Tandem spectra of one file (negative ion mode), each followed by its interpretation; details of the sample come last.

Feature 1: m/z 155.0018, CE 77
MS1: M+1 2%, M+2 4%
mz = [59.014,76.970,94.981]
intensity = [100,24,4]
ann = ["C2H3O2- (CH4O3S lost)","CHO2S- (C2H6O3 lost)","CH3O3S- (C2H4O2 lost)"]
Call: Best ion formula, uncertain: C3H7O5S-. This spectrum alone may not be enough to confirm it. Confidence 0.84. Eluted at 685 s.
Candidates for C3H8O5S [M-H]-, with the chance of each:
- LLQ, O=S(=O)(O)CC(O)CO: 45%
- 2,2-dihydroxypropane-1-sulfonic acid, CC(O)(O)CS(=O)(=O)O: 3%
- not listed: 52%

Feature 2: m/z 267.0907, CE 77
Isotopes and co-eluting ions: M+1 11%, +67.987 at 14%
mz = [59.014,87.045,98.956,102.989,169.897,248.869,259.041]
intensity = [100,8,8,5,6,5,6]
ann = ["C2H3O2-","C4H7O2- (C6H12O4S lost)","","","","",""]
Call: Best ion formula, uncertain: C10H19O6S-. This scan alone may not settle the call. Confidence 0.72. Eluted at 693 s.

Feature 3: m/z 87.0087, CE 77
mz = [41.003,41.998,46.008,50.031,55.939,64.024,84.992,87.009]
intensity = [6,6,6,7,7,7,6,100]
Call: Ion formula C3H3O3-; adduct and structure open. This scan alone may not settle the call. The spectrum may be mixed. Eluted at 677 s.

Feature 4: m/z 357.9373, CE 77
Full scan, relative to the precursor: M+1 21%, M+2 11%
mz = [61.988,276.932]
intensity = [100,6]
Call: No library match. Candidate ion formulas, none certain: C12H6BrFNO6-, score 0.14. Eluted at 658 s.

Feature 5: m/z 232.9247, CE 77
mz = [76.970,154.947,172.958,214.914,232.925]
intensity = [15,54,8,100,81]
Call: Reads as inorganic or metal-containing ion. Confidence 0.80. Eluted at 720 s.

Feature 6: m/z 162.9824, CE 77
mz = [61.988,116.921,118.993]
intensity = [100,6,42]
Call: Best ion formula, uncertain: C3F5O2-. This spectrum alone may not be enough to confirm it. Some main peaks are unassigned, so the spectrum may be mixed. The spectrum may be mixed. Eluted at 705 s.

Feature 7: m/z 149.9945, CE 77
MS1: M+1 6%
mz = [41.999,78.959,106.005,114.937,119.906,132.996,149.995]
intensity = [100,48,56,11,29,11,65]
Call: Likely formula C5HN3O3 ([M-H]-, ion C5N3O3-). Eluted at 694 s.

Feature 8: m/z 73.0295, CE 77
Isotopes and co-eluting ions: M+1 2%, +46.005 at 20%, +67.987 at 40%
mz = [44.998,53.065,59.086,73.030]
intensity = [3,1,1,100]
ann = ["CHO2- (C2H4 lost)","","","precursor"]
Call: Ion formula C3H5O2-; adduct and structure open. Confidence 1.00. Eluted at 677 s.
Candidates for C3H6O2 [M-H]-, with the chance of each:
- propionate, CCC(=O)O: 28%
- not listed: 72%

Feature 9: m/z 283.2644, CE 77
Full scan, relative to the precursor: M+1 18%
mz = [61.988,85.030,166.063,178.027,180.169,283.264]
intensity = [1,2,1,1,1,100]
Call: Ion formula C18H35O2-; adduct and structure open. Eluted at 707 s.

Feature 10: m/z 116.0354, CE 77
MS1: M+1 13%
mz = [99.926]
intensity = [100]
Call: Best ion formula, uncertain: C4H6NO3-. This scan alone may not settle the call. Some main peaks are unassigned, so the spectrum may be mixed. Eluted at 701 s.

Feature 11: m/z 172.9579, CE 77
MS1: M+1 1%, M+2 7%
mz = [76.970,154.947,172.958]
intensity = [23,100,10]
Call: Reads as inorganic or metal-containing ion. Confidence 0.80. Eluted at 676 s.

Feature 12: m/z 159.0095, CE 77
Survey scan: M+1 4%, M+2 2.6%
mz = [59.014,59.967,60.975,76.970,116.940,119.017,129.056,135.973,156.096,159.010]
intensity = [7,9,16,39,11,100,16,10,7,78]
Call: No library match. Formula: undetermined. Eluted at 679 s.

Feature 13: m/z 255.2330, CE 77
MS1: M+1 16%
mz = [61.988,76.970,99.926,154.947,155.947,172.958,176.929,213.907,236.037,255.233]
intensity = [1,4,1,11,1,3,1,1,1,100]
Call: Ion formula C16H31O2-; adduct and structure open. Eluted at 718 s.

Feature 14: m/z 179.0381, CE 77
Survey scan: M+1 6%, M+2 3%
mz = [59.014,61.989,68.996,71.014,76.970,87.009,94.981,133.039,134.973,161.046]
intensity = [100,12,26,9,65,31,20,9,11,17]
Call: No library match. Candidate ion formulas, none certain: C6H11O4S-, score 0.93. If C6H11O4S-: fragment formulas: 94.981 CH3O3S-, 87.009 C3H3O3-, 76.970 CHO2S-, 71.014 C3H3O2-, 59.014 C2H3O2-. Eluted at 680 s.

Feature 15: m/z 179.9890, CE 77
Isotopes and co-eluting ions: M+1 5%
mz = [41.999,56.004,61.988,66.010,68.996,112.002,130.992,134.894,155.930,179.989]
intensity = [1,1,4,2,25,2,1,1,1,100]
ann = ["CNO- (C2F6 lost)","","","","CF3- (C2F3NO lost)","","C3F5- (FNO lost)","","","precursor"]
Call: Best ion formula, uncertain: C3F6NO-. Confidence 0.79. Eluted at 707 s.

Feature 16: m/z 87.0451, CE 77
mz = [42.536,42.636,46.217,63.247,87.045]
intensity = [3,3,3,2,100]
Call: Ion formula C4H7O2-; adduct and structure open. This scan alone may not settle the call. The spectrum may be mixed. Eluted at 675 s.

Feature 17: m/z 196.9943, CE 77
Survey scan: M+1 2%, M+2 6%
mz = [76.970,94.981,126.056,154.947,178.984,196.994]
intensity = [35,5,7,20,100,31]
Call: Reads as inorganic or metal-containing ion. Confidence 0.80. Eluted at 672 s.

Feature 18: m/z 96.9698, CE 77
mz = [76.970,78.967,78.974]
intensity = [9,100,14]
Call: Reads as inorganic or metal-containing ion. Confidence 0.80. The spectrum may be mixed. Eluted at 660 s.

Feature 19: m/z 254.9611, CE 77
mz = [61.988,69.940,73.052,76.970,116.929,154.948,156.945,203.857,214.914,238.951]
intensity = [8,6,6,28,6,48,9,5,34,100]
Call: Reads as inorganic or metal-containing ion. Confidence 0.80. The spectrum may be mixed. Eluted at 720 s.

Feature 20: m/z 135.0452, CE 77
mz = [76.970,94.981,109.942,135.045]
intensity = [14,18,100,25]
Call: Best ion formula, uncertain: C8H7O2-. Some main peaks are unassigned, so the spectrum may be mixed. The spectrum may be mixed. Eluted at 716 s.

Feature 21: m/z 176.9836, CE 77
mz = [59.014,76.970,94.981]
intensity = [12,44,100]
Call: Reads as inorganic or metal-containing ion. Confidence 0.80. Eluted at 684 s.

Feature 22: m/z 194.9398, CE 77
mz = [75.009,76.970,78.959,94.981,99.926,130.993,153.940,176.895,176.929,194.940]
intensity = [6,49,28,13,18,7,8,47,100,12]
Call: Reads as inorganic or metal-containing ion. Confidence 0.80. The spectrum may be mixed. Eluted at 671 s.

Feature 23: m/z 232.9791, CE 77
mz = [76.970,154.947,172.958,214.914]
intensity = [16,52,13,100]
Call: Reads as inorganic or metal-containing ion. Confidence 0.80. The spectrum may be mixed. Eluted at 684 s.

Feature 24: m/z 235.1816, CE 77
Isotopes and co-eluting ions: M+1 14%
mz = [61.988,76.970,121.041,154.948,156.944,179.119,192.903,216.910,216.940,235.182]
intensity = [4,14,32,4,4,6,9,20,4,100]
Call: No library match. Formula: undetermined. Losses from the precursor: C4H8 to 179.119. Eluted at 717 s.

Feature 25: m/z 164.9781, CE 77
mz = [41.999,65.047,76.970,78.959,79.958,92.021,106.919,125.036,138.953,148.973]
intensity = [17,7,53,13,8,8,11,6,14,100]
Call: Reads as inorganic or metal-containing ion. Confidence 0.80. The spectrum may be mixed. Eluted at 666 s.

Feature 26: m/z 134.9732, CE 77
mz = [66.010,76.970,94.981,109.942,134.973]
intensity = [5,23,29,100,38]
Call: Reads as inorganic or metal-containing ion. Confidence 0.80. Eluted at 705 s.

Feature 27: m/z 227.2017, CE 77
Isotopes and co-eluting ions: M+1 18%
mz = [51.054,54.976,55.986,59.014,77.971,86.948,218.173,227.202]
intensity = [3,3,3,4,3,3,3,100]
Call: Likely formula C14H28O2 ([M-H]-, ion C14H27O2-). Eluted at 711 s.

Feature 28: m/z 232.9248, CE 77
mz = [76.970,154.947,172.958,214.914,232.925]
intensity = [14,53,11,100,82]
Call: Reads as inorganic or metal-containing ion. Confidence 0.80. The spectrum may be mixed. Eluted at 691 s.

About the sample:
Species: Mus musculus
MS platform: Thermo orbitrap exploris 240
Preparation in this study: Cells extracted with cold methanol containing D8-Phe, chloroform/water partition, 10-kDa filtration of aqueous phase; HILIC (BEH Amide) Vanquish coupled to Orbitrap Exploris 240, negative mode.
Sample: treatment: 13C-labelled BCAA (Leu, Ile, Val) tracer; genotype: control (empty vector); time: 2 h; material: differentiated brown adipocytes; chromatography: HILIC; ACQUITY UPLC BEH Amide (100 × 2.1mm, 1.7um)
Title: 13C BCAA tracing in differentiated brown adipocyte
